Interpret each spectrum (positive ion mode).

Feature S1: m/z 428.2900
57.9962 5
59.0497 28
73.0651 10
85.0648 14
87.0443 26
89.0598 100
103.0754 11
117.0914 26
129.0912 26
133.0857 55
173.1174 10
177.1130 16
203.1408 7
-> [M+NH4]+ of C19H38O9; best candidate, uncertain: C=CCOCCOCCOCCOCCOCCOCCOCCOCCO. Class: Organooxygen compounds. Estimated probability 0.60. Retention 166 s.
Structure candidates for C19H38O9 [M+NH4]+, most likely first: C=CCOCCOCCOCCOCCOCCOCCOCCOCCO 60%; C=C(C)OCCOCCOCCOCCOCCOCCOCCOCCO 5%; not listed 35%

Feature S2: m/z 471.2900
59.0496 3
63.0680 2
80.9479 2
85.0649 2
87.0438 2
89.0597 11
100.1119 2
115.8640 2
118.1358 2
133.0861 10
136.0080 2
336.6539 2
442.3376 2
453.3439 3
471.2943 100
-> Small ions: 118.1358 C5H16N3+, 100.1119 C6H14N+, 89.0597 C4H9O2+, 87.0438 C4H7O2+, 59.0496 C3H7O+. Possible markers: 89.0597 (polyethylene glycol unit). No confident formula. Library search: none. Retention 172 s.

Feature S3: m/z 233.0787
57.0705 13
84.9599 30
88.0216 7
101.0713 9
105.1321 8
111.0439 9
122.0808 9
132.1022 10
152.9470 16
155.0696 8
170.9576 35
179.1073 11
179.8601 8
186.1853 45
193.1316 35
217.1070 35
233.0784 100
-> Small ions: 122.0808 C4H12NO3+, 101.0713 C4H9N2O+, 57.0705 C4H9+. No confident formula. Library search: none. Retention 174 s.

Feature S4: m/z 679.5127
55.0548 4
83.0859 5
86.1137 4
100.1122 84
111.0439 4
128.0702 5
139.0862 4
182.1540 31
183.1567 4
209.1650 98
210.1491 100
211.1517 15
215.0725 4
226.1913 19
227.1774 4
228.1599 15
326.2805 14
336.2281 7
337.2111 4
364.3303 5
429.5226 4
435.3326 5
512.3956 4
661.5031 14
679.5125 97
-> Losses from the precursor: H2O to 661.5031. [M+H]+ of C36H66N6O6; a weak lead is O=C1CCCCC(=O)NCCCCCCNC(=O)CCCCC(=O)NCCCCCCNC(=O)CCCCC(=O)NCCCCCCN1 or something close to it. Estimated probability 0.51. Retention 176 s.
Structure candidates for C36H66N6O6 [M+H]+, most likely first: O=C1CCCCC(=O)NCCCCCCNC(=O)CCCCC(=O)NCCCCCCNC(=O)CCCCC(=O)NCCCCCCN1 35%; not listed 65%

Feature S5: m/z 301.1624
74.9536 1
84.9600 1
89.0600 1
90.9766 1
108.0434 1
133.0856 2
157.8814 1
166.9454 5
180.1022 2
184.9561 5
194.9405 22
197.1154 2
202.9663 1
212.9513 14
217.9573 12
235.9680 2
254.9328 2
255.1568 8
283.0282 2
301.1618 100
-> Losses from the precursor: CH2O2 to 255.1568. Composition C13H26NaO6+; not identified further. This ion alone may not settle the call. Retention 178 s.

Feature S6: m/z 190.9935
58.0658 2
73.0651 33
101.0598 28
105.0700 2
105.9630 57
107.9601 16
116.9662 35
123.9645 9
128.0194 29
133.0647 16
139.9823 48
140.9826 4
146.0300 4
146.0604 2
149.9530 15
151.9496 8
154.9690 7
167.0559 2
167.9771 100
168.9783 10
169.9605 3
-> Likely inorganic or metal-containing ion. Estimated probability 0.80. Retention 181 s.

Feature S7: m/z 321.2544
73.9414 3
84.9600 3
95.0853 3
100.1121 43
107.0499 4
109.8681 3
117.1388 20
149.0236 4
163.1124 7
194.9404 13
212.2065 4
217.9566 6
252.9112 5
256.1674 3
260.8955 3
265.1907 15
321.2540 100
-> Losses from the precursor: C4H8 to 265.1907. [M+H]+ of C19H32N2O2; a weak lead is Camylofin, CCN(CC)CCNC(C(=O)OCCC(C)C)c1ccccc1 or something close to it. Estimated probability 0.65. Retention 183 s.
Structure candidates for C19H32N2O2 [M+H]+, most likely first: Camylofin, CCN(CC)CCNC(C(=O)OCCC(C)C)c1ccccc1 43%; not listed 57%

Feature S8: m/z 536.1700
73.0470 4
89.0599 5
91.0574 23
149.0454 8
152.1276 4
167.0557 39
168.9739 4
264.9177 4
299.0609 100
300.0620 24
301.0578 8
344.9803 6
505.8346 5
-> Likely siloxane background ion. Estimated probability 0.95. Retention 184 s.

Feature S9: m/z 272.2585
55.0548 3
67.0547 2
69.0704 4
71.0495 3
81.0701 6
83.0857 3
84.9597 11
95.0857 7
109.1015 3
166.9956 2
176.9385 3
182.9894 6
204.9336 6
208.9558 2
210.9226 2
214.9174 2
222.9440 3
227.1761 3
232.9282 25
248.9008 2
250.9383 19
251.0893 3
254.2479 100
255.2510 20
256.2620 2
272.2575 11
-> Losses from the precursor: H2O to 254.2479. C16H34NO2+; most likely C16H33NO2 as [M+H]+. No structure assigned. Estimated probability 0.84. Retention 188 s.

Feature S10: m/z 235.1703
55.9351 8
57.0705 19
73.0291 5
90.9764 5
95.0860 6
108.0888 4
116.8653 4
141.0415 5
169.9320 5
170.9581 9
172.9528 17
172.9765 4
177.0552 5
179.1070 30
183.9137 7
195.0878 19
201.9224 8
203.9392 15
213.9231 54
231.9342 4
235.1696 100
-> Losses from the precursor: C4H8 to 179.1070. Small ions: 73.0291 C3H5O2+, 57.0705 C4H9+. No confident formula. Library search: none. Retention 206 s.

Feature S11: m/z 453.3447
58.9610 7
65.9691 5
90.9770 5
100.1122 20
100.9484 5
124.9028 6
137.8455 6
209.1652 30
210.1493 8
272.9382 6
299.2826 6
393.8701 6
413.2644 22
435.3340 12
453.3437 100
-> Losses from the precursor: H2O to 435.3340. Composition C24H45N4O4+; not identified further. This scan alone may not settle the call. Estimated probability 0.94. Retention 210 s.

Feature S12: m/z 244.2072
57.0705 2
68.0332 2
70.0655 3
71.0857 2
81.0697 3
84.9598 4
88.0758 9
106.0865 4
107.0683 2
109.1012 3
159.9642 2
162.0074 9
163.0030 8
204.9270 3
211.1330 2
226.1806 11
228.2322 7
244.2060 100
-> Small ions: 71.0857 C5H11+, 70.0655 C4H8N+, 57.0705 C4H9+. Possible markers: 70.0655 (proline immonium). No confident formula. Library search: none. Retention 212 s.

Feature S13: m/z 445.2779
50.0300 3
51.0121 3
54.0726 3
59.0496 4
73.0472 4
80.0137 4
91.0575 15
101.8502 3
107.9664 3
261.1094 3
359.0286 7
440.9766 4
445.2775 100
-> Composition C21H42NaO8+; not identified further. This ion alone may not settle the call. Retention 221 s.

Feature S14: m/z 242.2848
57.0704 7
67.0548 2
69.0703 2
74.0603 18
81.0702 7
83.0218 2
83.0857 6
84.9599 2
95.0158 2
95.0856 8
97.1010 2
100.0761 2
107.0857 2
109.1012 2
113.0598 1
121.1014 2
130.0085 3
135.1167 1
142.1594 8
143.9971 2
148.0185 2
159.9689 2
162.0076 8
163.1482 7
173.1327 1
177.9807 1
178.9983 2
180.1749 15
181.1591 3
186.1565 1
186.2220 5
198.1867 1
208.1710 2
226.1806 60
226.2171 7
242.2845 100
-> Best ion formula, uncertain: C16H36N+. This scan alone may not settle the call. Retention 225 s.

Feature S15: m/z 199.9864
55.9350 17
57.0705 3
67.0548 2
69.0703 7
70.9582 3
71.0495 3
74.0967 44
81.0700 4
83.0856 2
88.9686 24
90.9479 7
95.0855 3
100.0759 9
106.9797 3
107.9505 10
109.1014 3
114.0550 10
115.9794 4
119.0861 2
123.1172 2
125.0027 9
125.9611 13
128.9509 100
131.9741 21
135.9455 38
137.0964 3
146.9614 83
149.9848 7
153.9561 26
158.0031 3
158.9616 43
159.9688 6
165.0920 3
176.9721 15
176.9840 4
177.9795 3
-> Likely inorganic or metal-containing ion. Estimated probability 0.80. Retention 247 s.

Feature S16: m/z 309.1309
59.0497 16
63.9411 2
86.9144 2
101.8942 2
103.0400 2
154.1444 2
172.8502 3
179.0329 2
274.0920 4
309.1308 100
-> Losses from the precursor: H2O + NH3 to 274.0920. Small ions: 59.0497 C3H7O+. No confident formula. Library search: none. Retention 252 s.

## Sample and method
Acquired on: Q Exactive
Study design: Data set from a Q Exactive LC-MS/MS study of a cyclic peptide natural product, 94NPD2, which is similar to veraguamides. The runs include the sample, related fraction, blanks and a standard mix; no comparison between biological conditions is designed.
This injection: method: Q Exactive, Vanquish, DDA, positive mode; run type: blank
Data set: cyclic peptide 94NPD2 - positive mode
